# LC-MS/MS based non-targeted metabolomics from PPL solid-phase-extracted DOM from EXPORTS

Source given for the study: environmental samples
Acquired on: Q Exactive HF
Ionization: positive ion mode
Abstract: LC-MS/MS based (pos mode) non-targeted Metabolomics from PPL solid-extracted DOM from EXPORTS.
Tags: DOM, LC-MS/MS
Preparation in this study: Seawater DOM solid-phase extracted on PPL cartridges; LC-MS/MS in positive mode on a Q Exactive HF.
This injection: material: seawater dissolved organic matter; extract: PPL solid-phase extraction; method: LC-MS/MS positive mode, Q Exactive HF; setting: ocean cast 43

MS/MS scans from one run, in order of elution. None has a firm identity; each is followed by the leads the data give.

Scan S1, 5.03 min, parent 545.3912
# Dominant [>50%]
114.0917 [C6H12NO+]
# Intermediate [15-50%]
74.0971 [C4H12N+],228.1595 [C12H22NO3+],341.2439 [C18H33N2O4+],500.3341 [C25H46N3O7+ (loss of C2H7N)]
# Minor [<15%]
75.1007,96.0814 [C6H10N+],111.0440 [C6H7O2+],132.1028,209.1655 [C12H21N2O+],223.1455 [C12H19N2O2+],227.1757 [C12H23N2O2+],245.1857,303.3433,340.2600 [C18H34N3O3+],358.2706 [C18H36N3O4+],468.3069,482.3226
Interpretation: Ion formula probably C27H53N4O7+. Another ion of the same compound would help confirm this. Estimated probability 0.88.

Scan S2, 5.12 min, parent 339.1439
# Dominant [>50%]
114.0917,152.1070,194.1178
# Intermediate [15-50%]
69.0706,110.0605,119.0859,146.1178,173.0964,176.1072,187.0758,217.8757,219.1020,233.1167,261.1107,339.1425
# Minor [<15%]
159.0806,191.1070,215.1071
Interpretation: Likely formula C17H22O7 ([M+H]+, ion C17H23O7+).

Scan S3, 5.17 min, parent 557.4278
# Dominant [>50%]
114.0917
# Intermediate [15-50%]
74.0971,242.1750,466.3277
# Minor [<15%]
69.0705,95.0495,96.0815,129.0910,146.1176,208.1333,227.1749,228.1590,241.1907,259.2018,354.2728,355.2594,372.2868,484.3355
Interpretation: Formula candidates: C29H57N4O6+ 0.11. Fragments with one fitting formula: 129.0910 C7H13O2+, 114.0917 C6H12NO+, 96.0815 C6H10N+, 74.0971 C4H12N+.

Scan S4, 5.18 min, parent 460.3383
# Dominant [>50%]
114.0917 [C6H12NO+],228.1595 [C12H22NO3+]
# Intermediate [15-50%]
74.0971 [C4H12N+],100.0761 [C5H10NO+],115.0757 [C6H11O2+],355.2229,387.2489
# Minor [<15%]
57.0707,69.0706,96.0811,111.0445,132.1021 [C6H14NO2+],227.1748,245.1862 [C12H25N2O3+]
Interpretation: Ion formula probably C23H46N3O6+. Estimated probability 0.55.

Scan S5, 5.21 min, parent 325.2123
# Dominant [>50%]
152.1071 [C9H14NO+],180.1020 [C10H14NO2+]
# Intermediate [15-50%]
84.0450 [C4H6NO+],96.0449 [C5H6NO+],114.0918 [C6H12NO+],146.1177 [C7H16NO2+],162.0915 [C10H12NO+]
# Minor [<15%]
69.0705 [C5H9+],79.0550,97.0653 [C6H9O+],129.0911 [C7H13O2+],134.0968 [C9H12N+],173.0964,179.1185 [C10H15N2O+],191.1064,205.0860,219.1019,325.2146 [C17H29N2O4+ (precursor)]
Interpretation: Likely formula C17H28N2O4 ([M+H]+, ion C17H29N2O4+). Estimated probability 0.74.
Possible structures for C17H28N2O4 [M+H]+ (probability): COC(=O)CCCCCNC(=O)CCCCCN1CC=CC1=O (in silico): 0.11; none of these: 0.89

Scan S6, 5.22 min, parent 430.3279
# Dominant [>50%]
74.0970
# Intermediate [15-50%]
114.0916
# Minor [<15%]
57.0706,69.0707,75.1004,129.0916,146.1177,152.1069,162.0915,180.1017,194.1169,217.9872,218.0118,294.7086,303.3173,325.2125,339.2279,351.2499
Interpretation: Formula candidates: C22H44N3O5+ 0.12. Fragments with one fitting formula: 114.0916 C6H12NO+, 74.0970 C4H12N+.

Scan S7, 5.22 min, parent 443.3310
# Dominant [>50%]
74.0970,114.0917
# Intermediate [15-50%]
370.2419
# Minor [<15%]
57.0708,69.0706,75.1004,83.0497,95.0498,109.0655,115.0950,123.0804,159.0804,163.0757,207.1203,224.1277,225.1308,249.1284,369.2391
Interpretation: Ion formula probably C23H44N3O5+. What was isolated is the M+1 isotope of that ion. Estimated probability 0.62.

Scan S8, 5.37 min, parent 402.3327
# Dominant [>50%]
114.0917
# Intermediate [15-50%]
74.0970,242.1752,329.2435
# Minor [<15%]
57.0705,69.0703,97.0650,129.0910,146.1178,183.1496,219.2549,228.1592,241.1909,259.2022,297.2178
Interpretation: Formula candidates: C21H44N3O4+ 0.09. Fragments with one fitting formula: 146.1178 C7H16NO2+, 114.0917 C6H12NO+, 74.0970 C4H12N+.

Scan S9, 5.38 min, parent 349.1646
# Dominant [>50%]
114.0916
# Intermediate [15-50%]
157.1012 [C12H13+],171.1173 [C13H15+],173.0960 [C12H13O+],183.1165 [C14H15+],201.0912 [C13H13O2+],211.1119 [C15H15O+],215.1068 [C14H15O2+],225.1268,229.0861 [C14H13O3+],229.1219,243.1014,243.1405,257.1179 [C16H17O3+ (loss of C3H8O3)],285.1484,303.1587,331.1546 [C19H23O5+ (loss of H2O)],349.1655 [C19H25O6+ (precursor)]
Interpretation: Likely formula C19H24O6 ([M+H]+, ion C19H25O6+). Estimated probability 0.87.

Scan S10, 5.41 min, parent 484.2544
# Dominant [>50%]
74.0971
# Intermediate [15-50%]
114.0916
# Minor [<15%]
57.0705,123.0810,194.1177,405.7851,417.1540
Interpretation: Formula candidates: C24H38NO9+ 0.84. Assuming C24H38NO9+: fragments: 194.1177 C11H16NO2+, 123.0810 C8H11O+, 57.0705 C4H9+.

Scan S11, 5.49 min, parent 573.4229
# Dominant [>50%]
114.0917 [C6H12NO+],228.1596 [C12H22NO3+],341.2436
# Intermediate [15-50%]
100.0762 [C5H10NO+],115.0757 [C6H11O2+],245.1864 [C12H25N2O3+],500.3332
# Minor [<15%]
74.0970 [C4H12N+],96.0813 [C6H10N+],111.0447 [C6H7O2+],132.1021 [C6H14NO2+],209.1644,223.1436,227.1755 [C12H23N2O2+],340.2587,358.2700,468.3066,482.3203
Interpretation: Likely formula C29H53N3O7 ([M+NH4]+, ion C29H57N4O7+). A better scan would help confirm this. Estimated probability 0.81.
Possible structures for C29H53N3O7 [M+NH4]+ (probability): COC(=O)CCCCCNC(=O)CCCCCNC(=O)CCCCCNC(=O)CCCCC(=O)OC(C)(C)C (in silico): 0.11; none of these: 0.89

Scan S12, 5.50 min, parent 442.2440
# Dominant [>50%]
74.0971
# Intermediate [15-50%]
114.0917
# Minor [<15%]
57.0706 [C4H9+],69.0707,95.0496,217.2331,228.1583,242.1755,303.3120
Interpretation: Ion formula probably C22H36NO8+. A better scan would help confirm this. Estimated probability 0.75.

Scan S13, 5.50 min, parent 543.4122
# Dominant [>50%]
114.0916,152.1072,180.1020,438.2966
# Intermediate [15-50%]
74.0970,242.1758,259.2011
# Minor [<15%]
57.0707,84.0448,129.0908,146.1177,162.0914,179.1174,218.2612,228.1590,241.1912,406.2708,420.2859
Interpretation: Fragments with one fitting formula: 152.1072 C9H14NO+, 146.1177 C7H16NO2+, 114.0916 C6H12NO+, 84.0448 C4H6NO+, 74.0970 C4H12N+.

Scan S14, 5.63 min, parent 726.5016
# Dominant [>50%]
114.0915 [C6H12NO+],242.1758 [C13H24NO3+]
# Intermediate [15-50%]
74.0971 [C4H12N+],217.9348,228.1604 [C12H22NO3+],259.2025 [C13H27N2O3+],355.2580,581.4252
# Minor [<15%]
96.0813 [C6H10N+],129.0918 [C7H13O2+],146.1179 [C7H16NO2+],149.8630,209.1638 [C10H19N5+•],341.2431 [C16H31N5O3+•],341.7113,372.2877 [C19H38N3O4+],468.3407 [C20H46N5O7+],726.4972 [C37H68N5O9+ (precursor)]
Interpretation: Ion formula probably C37H68N5O9+. Estimated probability 0.64.

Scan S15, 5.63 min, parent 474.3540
# Dominant [>50%]
74.0970 [C4H12N+]
# Intermediate [15-50%]
196.1335 [C11H18NO2+],224.1286 [C12H18NO3+],369.2380
# Minor [<15%]
52.9927,57.0706 [C4H9+],114.0920 [C6H12NO+],129.0911 [C7H13O2+],146.1177 [C7H16NO2+],206.1178 [C12H16NO2+],223.1445 [C12H19N2O2+],456.2000
Interpretation: Ion formula probably C24H48N3O6+. A better scan would help confirm this. Estimated probability 0.69.

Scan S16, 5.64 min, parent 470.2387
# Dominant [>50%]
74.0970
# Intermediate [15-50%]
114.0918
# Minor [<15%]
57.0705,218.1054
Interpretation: Fragments with one fitting formula: 114.0918 C6H12NO+, 74.0970 C4H12N+, 57.0705 C4H9+.

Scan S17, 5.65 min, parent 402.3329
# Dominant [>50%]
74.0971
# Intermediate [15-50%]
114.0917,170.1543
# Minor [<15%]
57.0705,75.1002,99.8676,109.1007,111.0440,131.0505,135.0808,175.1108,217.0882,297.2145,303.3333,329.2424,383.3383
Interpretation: Formula candidates: C21H44N3O4+ 0.14. Fragments with one fitting formula: 170.1543 C10H20NO+, 114.0917 C6H12NO+, 74.0971 C4H12N+, 57.0705 C4H9+.

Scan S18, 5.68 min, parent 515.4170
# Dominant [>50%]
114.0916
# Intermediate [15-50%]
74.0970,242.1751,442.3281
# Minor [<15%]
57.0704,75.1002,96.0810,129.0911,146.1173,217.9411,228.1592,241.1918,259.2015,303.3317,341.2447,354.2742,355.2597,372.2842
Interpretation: Formula candidates: C27H55N4O5+ 0.33. Fragments with one fitting formula: 129.0911 C7H13O2+, 114.0916 C6H12NO+, 74.0970 C4H12N+.

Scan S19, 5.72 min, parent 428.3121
# Dominant [>50%]
74.0971 [C4H12N+],114.0917 [C6H12NO+]
# Intermediate [15-50%]
146.1175 [C7H16NO2+],355.2222
# Minor [<15%]
57.0706 [C4H9+],69.0704 [C5H9+],77.1129,96.0813 [C6H10N+],97.0651 [C6H9O+],100.0762 [C5H10NO+],114.0547 [C5H8NO2+],129.0914 [C7H13O2+],145.1011 [C11H13+],161.0963,210.1127 [C11H16NO3+],297.1949,315.1200,347.1487
Interpretation: Ion formula probably C22H42N3O5+. Estimated probability 0.55.

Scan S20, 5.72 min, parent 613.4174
# Dominant [>50%]
114.0917 [C6H12NO+]
# Intermediate [15-50%]
100.0760 [C5H10NO+],115.0757 [C6H11O2+],218.7557,228.1595 [C12H22NO3+],341.2430,454.3314 [C26H46O6+•]
# Minor [<15%]
74.0970 [C4H12N+],96.0811 [C6H10N+],132.1024 [C6H14NO2+],209.1651 [C12H21N2O+],227.1756 [C12H23N2O2+],245.1872 [C12H25N2O3+],303.3134 [C16H39N4O+],340.2611 [C18H34N3O3+],358.2695,453.3428,471.3543
Interpretation: Likely formula C31H56N4O8 ([M+H]+, ion C31H57N4O8+). Estimated probability 0.89.

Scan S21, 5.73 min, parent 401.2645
# Dominant [>50%]
114.0916 [C6H12NO+],242.1750 [C13H24NO3+]
# Intermediate [15-50%]
146.1176 [C7H16NO2+]
# Minor [<15%]
69.0705 [C5H9+],96.0812 [C6H10N+],97.0652,111.0444 [C6H7O2+],115.0757,129.0912 [C7H13O2+],241.1911 [C13H25N2O2+],259.2017 [C13H27N2O3+],369.2383,401.2650 [C20H37N2O6+ (precursor)]
Interpretation: Tentatively COC(=O)CCCCCNC(=O)CCCCC(=O)NCCCCCC(=O)OC or a related isomer (C20H36N2O6, [M+H]+). Estimated probability 0.52.

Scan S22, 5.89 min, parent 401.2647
# Dominant [>50%]
114.0917 [C6H12NO+]
# Intermediate [15-50%]
69.0705 [C5H9+],74.0970 [C4H12N+],96.0812 [C6H10N+],129.0911 [C7H13O2+],206.1179 [C12H16NO2+],224.1284 [C12H18NO3+],242.1747,256.1548 [C13H22NO4+]
# Minor [<15%]
75.1003,97.0652 [C6H9O+],111.0443 [C6H7O2+],146.1177 [C7H16NO2+],178.1229 [C11H16NO+],228.1601 [C12H22NO3+],281.1540,295.1337,401.2637 [C20H37N2O6+ (precursor)]
Interpretation: [M+H]+ of C20H36N2O6; best candidate, uncertain: COC(=O)CCCCCNC(=O)CCCCC(=O)NCCCCCC(=O)OC. Estimated probability 0.58.
Possible structures for C20H36N2O6 [M+H]+ (probability): COC(=O)CCCCCNC(=O)CCCCC(=O)NCCCCCC(=O)OC: 0.58; none of these: 0.42

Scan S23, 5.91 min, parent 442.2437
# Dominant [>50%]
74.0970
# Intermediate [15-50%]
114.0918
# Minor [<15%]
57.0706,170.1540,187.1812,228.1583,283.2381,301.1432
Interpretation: Fragments with one fitting formula: 114.0918 C6H12NO+, 74.0970 C4H12N+.

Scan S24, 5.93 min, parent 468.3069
# Dominant [>50%]
114.0916 [C6H12NO+]
# Intermediate [15-50%]
242.1751 [C13H24NO3+],259.2016 [C13H27N2O3+]
# Minor [<15%]
69.0706 [C5H9+],74.0971 [C4H12N+],96.0812 [C6H10N+],97.0651,113.1077,114.0555 [C5H8NO2+],129.0912 [C7H13O2+],146.1176 [C7H16NO2+],182.1178,210.1126,217.2505,227.1754,228.1591,241.1912 [C13H25N2O2+],468.3054 [C24H42N3O6+ (precursor)]
Interpretation: Likely formula C24H41N3O6 ([M+H]+, ion C24H42N3O6+). Estimated probability 0.83.
Possible structures for C24H41N3O6 [M+H]+ (probability): COC(=O)CCCCCNC(=O)CCCCCNC(=O)CCCCCN1C(=O)CC(C)C1=O (in silico): 0.14; none of these: 0.86

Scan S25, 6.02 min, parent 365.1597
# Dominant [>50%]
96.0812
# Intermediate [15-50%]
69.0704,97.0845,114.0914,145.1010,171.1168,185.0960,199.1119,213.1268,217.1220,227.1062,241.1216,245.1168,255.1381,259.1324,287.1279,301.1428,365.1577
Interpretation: Ion formula probably C19H25O7+.
